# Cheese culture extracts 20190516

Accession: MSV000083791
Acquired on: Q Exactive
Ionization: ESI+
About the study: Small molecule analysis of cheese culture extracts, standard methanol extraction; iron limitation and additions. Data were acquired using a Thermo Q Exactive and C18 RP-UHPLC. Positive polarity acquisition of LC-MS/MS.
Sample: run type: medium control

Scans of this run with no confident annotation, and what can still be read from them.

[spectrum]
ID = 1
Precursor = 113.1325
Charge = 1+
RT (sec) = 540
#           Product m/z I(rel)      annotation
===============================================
1           53.0028     2
2           55.0184     2
3           57.0704     100         C4H9+ (loss of C4H8)
4           58.0739     4
5           60.0178     3
6           67.0546     11
7           70.0654     4
8           71.0494     5
9           71.0859     34          C5H11+ (loss of C3H6)
10          85.0651     3
11          86.0604     7
12          91.0575     3
13          95.0491     5
14          96.0808     8
Interpretation: Ion formula probably C8H17+. This spectrum alone may not be enough to confirm it. (p = 0.82)

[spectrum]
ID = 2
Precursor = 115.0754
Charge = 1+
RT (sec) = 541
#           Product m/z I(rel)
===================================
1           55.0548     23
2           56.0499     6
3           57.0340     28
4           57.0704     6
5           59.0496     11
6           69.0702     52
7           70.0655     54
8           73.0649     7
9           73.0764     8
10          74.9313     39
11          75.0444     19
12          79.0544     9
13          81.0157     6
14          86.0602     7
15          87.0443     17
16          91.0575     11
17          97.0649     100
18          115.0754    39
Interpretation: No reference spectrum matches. No confident formula. Neutral losses: H2O to 97.0649, C2H4 to 87.0443, CH2O2 to 69.0702, C2H4O2 to 55.0548. By mass alone: 97.0649 C6H9O+, 87.0443 C4H7O2+, 86.0602 C4H8NO+, 75.0444 C3H7O2+, 73.0764 C3H9N2+, 73.0649 C4H9O+, 70.0655 C4H8N+, 69.0702 C5H9+, 59.0496 C3H7O+, 57.0704 C4H9+, 57.0340 C3H5O+, 56.0499 C3H6N+, 55.0548 C4H7+. Commonly read as 70.0655 (proline immonium), though other structures fit.

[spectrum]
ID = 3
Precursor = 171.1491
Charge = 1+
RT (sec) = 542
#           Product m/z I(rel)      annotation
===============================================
1           55.0548     9           C4H7+
2           72.0447     48          C3H6NO+ (loss of C6H13N)
3           83.0858     19          C6H11+ (loss of C3H8N2O)
4           89.0711     77          C3H9N2O+ (loss of C6H10)
5           93.0702     10          C7H9+ (loss of C2H10N2O)
6           97.0643     8           C6H9O+ (loss of C3H10N2)
7           107.0859    9           C8H11+ (loss of CH8N2O)
8           109.0448    7
9           111.0808    15          C7H11O+ (loss of C2H8N2)
10          113.0598    9
11          125.0966    6           C8H13O+ (loss of CH6N2)
12          148.9434    10
13          158.0357    7
14          171.1497    100         C9H19N2O+ precursor
Interpretation: [M+H]+ of C9H18N2O; a weak lead is 3-Cyclohexyl-1,1-dimethylurea, CN(C)C(=O)NC1CCCCC1 or something close to it. (p = 0.55).
Structure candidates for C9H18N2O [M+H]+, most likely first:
0.32 3-Cyclohexyl-1,1-dimethylurea, CN(C)C(=O)NC1CCCCC1
0.68 not listed

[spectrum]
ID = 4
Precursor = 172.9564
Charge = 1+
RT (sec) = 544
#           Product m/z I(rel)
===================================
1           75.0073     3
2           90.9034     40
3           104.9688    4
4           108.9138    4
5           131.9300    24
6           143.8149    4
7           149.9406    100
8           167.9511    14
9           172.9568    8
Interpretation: Reads as inorganic or metal-containing ion. (p = 0.80)

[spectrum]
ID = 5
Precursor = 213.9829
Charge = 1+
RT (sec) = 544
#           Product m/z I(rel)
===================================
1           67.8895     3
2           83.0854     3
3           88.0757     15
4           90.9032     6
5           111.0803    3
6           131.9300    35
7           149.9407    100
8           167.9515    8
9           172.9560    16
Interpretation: Reads as inorganic or metal-containing ion. (p = 0.80)

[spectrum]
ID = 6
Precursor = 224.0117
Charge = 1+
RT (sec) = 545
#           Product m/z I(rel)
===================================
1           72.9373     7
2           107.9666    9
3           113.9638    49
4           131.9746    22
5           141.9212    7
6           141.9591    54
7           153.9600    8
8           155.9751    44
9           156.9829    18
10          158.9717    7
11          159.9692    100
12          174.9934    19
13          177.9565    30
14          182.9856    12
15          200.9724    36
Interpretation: Reads as inorganic or metal-containing ion. (p = 0.80)

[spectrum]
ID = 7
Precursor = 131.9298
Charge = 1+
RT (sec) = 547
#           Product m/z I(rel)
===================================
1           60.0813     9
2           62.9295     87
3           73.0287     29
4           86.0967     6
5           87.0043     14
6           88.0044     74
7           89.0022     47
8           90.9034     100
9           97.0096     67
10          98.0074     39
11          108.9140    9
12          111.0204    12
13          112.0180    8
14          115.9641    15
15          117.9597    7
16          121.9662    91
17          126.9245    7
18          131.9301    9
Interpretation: Reads as inorganic or metal-containing ion. (p = 0.80)

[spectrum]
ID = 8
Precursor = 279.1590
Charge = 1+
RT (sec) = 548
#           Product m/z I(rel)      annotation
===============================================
1           57.0704     7           C4H9+
2           71.0859     11          C5H11+
3           80.9482     9
4           82.0670     4
5           82.9448     4
6           149.0236    100         C8H5O3+
7           167.0343    9           C8H7O4+
8           219.0575    5
9           236.1827    4
10          240.1788    4
11          268.1719    4
Interpretation: [M+H]+ of C16H22O4; a weak lead is MEHP, CCCCC(CC)COC(=O)c1ccccc1C(=O)O or something close to it. Class: Benzene and substituted derivatives. (p = 0.65).
Structure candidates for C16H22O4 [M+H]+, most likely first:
0.36 MEHP, CCCCC(CC)COC(=O)c1ccccc1C(=O)O
0.04 Octyl hydrogen phthalate, CCCCCCCCOC(=O)c1ccccc1C(=O)O
0.60 not listed

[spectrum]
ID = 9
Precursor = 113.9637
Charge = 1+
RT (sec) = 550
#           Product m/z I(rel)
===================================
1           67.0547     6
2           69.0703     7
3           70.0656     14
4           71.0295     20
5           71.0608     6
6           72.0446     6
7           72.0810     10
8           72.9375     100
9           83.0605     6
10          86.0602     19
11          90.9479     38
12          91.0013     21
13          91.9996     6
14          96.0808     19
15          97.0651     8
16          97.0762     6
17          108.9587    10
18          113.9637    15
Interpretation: Probably not a sample metabolite as such: iron adduct ion, FeC2H4NO+. (p = 0.97)

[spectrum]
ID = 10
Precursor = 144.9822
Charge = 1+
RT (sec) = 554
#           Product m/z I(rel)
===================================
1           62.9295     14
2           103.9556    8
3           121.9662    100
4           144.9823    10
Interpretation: Reads as inorganic or metal-containing ion. (p = 0.80)

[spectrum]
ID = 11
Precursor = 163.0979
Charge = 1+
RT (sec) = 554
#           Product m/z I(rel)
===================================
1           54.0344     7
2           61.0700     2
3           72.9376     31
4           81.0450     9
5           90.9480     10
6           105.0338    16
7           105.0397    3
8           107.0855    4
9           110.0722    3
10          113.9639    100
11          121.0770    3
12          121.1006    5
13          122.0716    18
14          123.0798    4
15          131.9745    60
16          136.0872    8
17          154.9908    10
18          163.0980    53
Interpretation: The ion is C8H11N4+. A better scan would help confirm this. Much of the strong signal is not assigned to this ion.

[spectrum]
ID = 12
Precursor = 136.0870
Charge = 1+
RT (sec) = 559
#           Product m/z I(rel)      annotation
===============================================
1           54.9474     6
2           68.0500     17          C4H6N+ (loss of C3H4N2)
3           69.0452     6           C3H5N2+ (loss of C4H5N)
4           70.9421     12
5           79.0547     6           C6H7+ (loss of CH3N3)
6           94.0648     6           C6H8N+ (loss of CH2N2)
7           94.8998     9
8           95.0605     31          C5H7N2+ (loss of C2H3N)
9           95.0857     9
10          96.0557     15          C4H6N3+ (loss of C3H4)
11          96.0683     19
12          109.0647    8
13          109.0762    43          C6H9N2+ (loss of HCN)
14          109.1015    7
15          110.0716    10          C5H8N3+ (loss of C2H2)
16          111.9686    23
17          129.9793    15
18          136.0869    100         C7H10N3+ precursor
Interpretation: The ion is C7H10N3+. A better scan would help confirm this. (p = 0.96)

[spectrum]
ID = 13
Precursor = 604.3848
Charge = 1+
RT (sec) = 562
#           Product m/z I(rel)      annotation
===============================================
1           58.9146     4
2           87.0443     42          C4H7O2+
3           121.0650    12          C8H9O+
4           151.9067    4
5           163.0758    14          C10H11O2+
6           177.1278    100         C12H17O+ from *Cc1cc(C)c(O)c(C(C)(C)C)c1
7           207.1018    65          C12H15O3+
8           219.1371    8
9           263.1644    71          C16H23O3+ from *CCOC(=O)CCc1cc(C)c(O)c(C(C)(C)C)c1
10          263.2787    4
11          278.1979    6
12          410.8638    5
13          474.8178    5
Interpretation: Likely Cc1cc(CCC(=O)OCCOCCOCCOC(=O)CCc2cc(C)c(O)c(C(C)(C)C)c2)cc(C(C)(C)C)c1O (C34H50O8, [M+NH4]+). Class: Benzene and substituted derivatives. (p = 0.72).
Structure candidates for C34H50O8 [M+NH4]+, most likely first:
0.72 Cc1cc(CCC(=O)OCCOCCOCCOC(=O)CCc2cc(C)c(O)c(C(C)(C)C)c2)cc(C(C)(C)C)c1O
0.28 not listed

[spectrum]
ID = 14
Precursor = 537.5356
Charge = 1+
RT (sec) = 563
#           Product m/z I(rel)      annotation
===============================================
1           143.0144    2
2           253.0424    3
3           281.2674    3
4           281.2960    32          C18H37N2+
5           282.2793    100         C18H36NO+
6           283.2826    8
7           299.3063    29          C18H39N2O+
8           365.1676    4
9           537.5349    4           C34H69N2O2+ precursor
Interpretation: [M+H]+ of C34H68N2O2; a weak lead is N-[2-(hexadecanoylamino)ethyl]hexadecanamide, CCCCCCCCCCCCCCCC(=O)NCCNC(=O)CCCCCCCCCCCCCCC or something close to it. Class: Fatty Acyls. (p = 0.67).
Structure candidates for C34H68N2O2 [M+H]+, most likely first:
0.67 N-[2-(hexadecanoylamino)ethyl]hexadecanamide, CCCCCCCCCCCCCCCC(=O)NCCNC(=O)CCCCCCCCCCCCCCC
0.33 not listed

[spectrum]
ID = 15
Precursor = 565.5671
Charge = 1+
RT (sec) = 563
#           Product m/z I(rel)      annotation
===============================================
1           72.9266     6
2           114.0556    7           C5H8NO2+
3           133.0186    7
4           164.8957    8
5           218.2789    7
6           232.2050    8
7           281.2958    31          C18H37N2+
8           282.2790    100         C18H36NO+
9           299.3076    23
10          309.3271    33          C20H41N2+
11          310.3102    92          C20H40NO+
12          311.3148    16
13          327.3392    24
Interpretation: [M+H]+ of C36H72N2O2; probably N-[2-(hexadecanoylamino)ethyl]octadecanamide, CCCCCCCCCCCCCCCCCC(=O)NCCNC(=O)CCCCCCCCCCCCCCC or a near isomer. Class: Fatty Acyls. (p = 0.73).
Structure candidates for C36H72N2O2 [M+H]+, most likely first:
0.73 N-[2-(hexadecanoylamino)ethyl]octadecanamide, CCCCCCCCCCCCCCCCCC(=O)NCCNC(=O)CCCCCCCCCCCCCCC
0.27 not listed

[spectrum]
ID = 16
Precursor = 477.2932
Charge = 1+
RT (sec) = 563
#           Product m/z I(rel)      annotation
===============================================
1           57.0705     53          C4H9+
2           91.0545     7           C7H7+
3           147.1170    5           C11H15+
4           253.0428    100         C12H11FO3P+
5           254.0466    8
6           271.0532    3
7           309.1057    62          C16H19FO3P+
8           310.1094    5
9           365.1685    51          C20H27FO3P+
10          366.1705    7
11          447.3517    2
Interpretation: Ion formula probably C28H43FO3P+. (p = 0.62).
Structure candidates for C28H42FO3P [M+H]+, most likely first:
0.49 CC(C)(C)c1ccc(OP(=O)(F)Oc2ccc(C(C)(C)C)cc2C(C)(C)C)c(C(C)(C)C)c1
0.51 not listed

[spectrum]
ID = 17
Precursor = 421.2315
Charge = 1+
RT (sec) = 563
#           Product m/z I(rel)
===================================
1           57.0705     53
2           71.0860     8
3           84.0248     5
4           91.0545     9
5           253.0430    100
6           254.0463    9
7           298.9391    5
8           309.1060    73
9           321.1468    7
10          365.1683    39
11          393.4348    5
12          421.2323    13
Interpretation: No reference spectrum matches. Ranked ion formulas (unconfirmed): C26H33N2OS+, score 0.59. The first would be C26H32N2OS as [M+H]+. Under C26H33N2OS+: fragments: 365.1683 C22H25N2OS+, 309.1060 C18H17N2OS+, 253.0430 C14H9N2OS+, 91.0545 C7H7+, 71.0860 C5H11+, 57.0705 C4H9+. Neutral losses: C4H8 to 365.1683.

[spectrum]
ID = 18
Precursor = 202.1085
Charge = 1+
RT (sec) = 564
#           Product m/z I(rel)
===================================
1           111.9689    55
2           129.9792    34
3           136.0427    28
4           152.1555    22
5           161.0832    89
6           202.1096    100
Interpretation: The ion is C10H12N5+. A better scan would help confirm this.

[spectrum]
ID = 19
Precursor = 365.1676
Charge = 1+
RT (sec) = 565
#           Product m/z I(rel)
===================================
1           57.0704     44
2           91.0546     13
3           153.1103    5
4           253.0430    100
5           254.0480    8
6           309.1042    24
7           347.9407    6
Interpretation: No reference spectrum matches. No confident formula. Neutral losses: C4H8 to 309.1042. By mass alone: 91.0546 C7H7+, 57.0704 C4H9+.

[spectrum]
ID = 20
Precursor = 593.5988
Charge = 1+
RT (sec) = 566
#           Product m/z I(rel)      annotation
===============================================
1           71.9088     5
2           89.0598     5
3           94.9976     5
4           95.0854     5           C7H11+
5           165.0543    5
6           165.2011    5
7           309.3275    31          C20H41N2+
8           310.3103    100         C20H40NO+
9           311.3132    9
10          315.9734    5
11          327.3375    23          C20H43N2O+
12          389.8799    6
13          463.9951    7
14          475.3507    6
Interpretation: [M+H]+ of C38H76N2O2; probably CCCCCCCCCCCCCCCCCC(=O)NCCNC(=O)CCCCCCCCCCCCCCCCC or a near isomer. Class: Fatty Acyls. (p = 0.73).
Structure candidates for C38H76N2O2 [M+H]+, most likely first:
0.73 CCCCCCCCCCCCCCCCCC(=O)NCCNC(=O)CCCCCCCCCCCCCCCCC
0.27 not listed

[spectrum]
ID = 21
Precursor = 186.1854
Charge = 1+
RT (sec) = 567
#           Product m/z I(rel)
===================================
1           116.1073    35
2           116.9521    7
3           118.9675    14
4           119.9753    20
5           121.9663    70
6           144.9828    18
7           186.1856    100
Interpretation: C11H24NO+; most likely C11H23NO as [M+H]+. No structure assigned.

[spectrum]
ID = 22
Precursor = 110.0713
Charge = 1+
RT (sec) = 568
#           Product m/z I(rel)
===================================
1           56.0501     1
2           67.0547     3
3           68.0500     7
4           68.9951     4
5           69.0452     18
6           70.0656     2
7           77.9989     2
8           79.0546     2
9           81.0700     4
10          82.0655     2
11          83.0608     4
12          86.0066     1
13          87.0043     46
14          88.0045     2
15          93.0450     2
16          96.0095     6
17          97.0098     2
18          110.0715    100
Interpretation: Ion formula probably C5H8N3+.

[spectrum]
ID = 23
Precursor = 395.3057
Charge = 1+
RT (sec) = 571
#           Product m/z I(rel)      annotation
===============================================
1           69.0703     7           C5H9+
2           91.0543     100         C7H7+
3           105.0697    10          C8H9+
4           121.9735    6
5           122.1641    6
6           190.7944    6
7           395.3057    96          C26H39N2O+ precursor
Interpretation: Ion formula probably C26H39N2O+. (p = 0.51).
Structure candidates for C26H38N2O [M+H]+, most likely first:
0.12 (4-butylphenyl)-(4-decoxyphenyl)diazene, CCCCCCCCCCOc1ccc(N=Nc2ccc(CCCC)cc2)cc1
0.88 not listed

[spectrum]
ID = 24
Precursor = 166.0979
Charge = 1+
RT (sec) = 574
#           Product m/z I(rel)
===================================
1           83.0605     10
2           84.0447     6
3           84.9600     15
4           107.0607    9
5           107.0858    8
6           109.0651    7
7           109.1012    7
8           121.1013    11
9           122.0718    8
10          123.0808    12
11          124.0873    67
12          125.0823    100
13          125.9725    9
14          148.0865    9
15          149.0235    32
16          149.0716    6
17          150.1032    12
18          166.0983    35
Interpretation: C8H12N3O+; most likely C8H11N3O as [M+H]+. No structure assigned.

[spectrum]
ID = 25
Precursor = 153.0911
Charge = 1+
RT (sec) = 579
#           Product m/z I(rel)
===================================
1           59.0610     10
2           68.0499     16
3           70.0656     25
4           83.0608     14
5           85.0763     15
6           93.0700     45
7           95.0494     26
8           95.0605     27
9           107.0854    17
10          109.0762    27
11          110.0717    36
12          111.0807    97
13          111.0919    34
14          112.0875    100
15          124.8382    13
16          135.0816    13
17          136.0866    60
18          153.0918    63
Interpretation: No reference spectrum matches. No confident formula. Neutral losses: H2O to 135.0816, C2H2O to 111.0807, CH2O2 to 107.0854, C2H4O2 to 93.0700. By mass alone: 136.0866 C7H10N3+, 111.0919 C6H11N2+, 111.0807 C7H11O+, 110.0717 C5H8N3+, 109.0762 C6H9N2+, 107.0854 C8H11+, 95.0605 C5H7N2+, 95.0494 C6H7O+, 93.0700 C7H9+, 85.0763 C4H9N2+, 83.0608 C4H7N2+, 59.0610 C2H7N2+. Commonly read as 110.0717 (histidine immonium), though other structures fit.
